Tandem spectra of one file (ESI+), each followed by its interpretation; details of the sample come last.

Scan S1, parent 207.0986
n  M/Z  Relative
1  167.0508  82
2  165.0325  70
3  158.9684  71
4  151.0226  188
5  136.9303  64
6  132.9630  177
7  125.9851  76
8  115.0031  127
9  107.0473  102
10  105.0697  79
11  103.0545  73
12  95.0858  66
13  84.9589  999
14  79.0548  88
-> Small ions: 95.0858 C7H11+, 79.0548 C6H7+. No formula scored well. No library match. RT = 2.9 min

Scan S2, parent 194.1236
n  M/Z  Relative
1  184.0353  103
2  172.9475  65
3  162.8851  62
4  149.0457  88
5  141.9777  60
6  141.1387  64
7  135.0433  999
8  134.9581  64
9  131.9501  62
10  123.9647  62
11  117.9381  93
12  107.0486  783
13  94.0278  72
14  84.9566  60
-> No formula scored well. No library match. RT = 2.8 min

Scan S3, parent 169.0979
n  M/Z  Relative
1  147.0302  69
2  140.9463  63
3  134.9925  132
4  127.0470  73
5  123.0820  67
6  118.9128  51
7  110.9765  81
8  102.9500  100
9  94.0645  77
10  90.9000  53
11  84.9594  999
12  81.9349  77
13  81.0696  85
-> Best ion formula, uncertain: C8H13N2O2+. This scan alone may not settle the call. Some main peaks are unassigned, so the spectrum may be mixed. RT = 1.5 min

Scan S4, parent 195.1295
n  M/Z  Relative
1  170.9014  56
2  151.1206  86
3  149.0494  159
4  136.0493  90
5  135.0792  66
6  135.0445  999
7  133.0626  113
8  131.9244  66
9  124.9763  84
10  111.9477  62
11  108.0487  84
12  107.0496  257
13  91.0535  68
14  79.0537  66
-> No formula scored well. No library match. RT = 3.3 min

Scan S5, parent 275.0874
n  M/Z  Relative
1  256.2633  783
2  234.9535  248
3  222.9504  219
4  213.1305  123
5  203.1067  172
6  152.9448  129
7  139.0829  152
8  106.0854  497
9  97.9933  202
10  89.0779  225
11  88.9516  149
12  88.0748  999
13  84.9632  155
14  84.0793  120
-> Small ions: 106.0854 C4H12NO2+, 88.0748 C4H10NO+. No formula scored well. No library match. RT = 4.4 min

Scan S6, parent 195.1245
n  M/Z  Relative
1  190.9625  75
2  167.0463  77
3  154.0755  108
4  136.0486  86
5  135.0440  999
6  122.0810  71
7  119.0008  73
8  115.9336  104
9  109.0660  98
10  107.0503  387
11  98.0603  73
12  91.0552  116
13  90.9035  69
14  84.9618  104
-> Small ions: 98.0603 C5H8NO+. No formula scored well. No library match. RT = 3.1 min

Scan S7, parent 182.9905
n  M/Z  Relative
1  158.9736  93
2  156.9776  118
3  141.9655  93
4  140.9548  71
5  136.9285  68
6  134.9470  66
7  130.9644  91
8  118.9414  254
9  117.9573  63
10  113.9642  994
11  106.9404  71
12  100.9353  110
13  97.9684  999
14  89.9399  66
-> Likely inorganic or metal-containing ion. (p = 0.80). RT = 1.7 min

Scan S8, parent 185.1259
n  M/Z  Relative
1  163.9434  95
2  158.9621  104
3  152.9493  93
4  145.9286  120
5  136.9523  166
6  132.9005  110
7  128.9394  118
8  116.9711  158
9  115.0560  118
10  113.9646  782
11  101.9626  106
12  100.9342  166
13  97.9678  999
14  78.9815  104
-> Best ion formula, uncertain: C5H13N8+. Some main peaks are unassigned, so the spectrum may be mixed. RT = 1.5 min

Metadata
MS platform: maXis
Sample: run type: blank; method: polar C18 reverse phase, positive ESI, maXis Q-ToF
Data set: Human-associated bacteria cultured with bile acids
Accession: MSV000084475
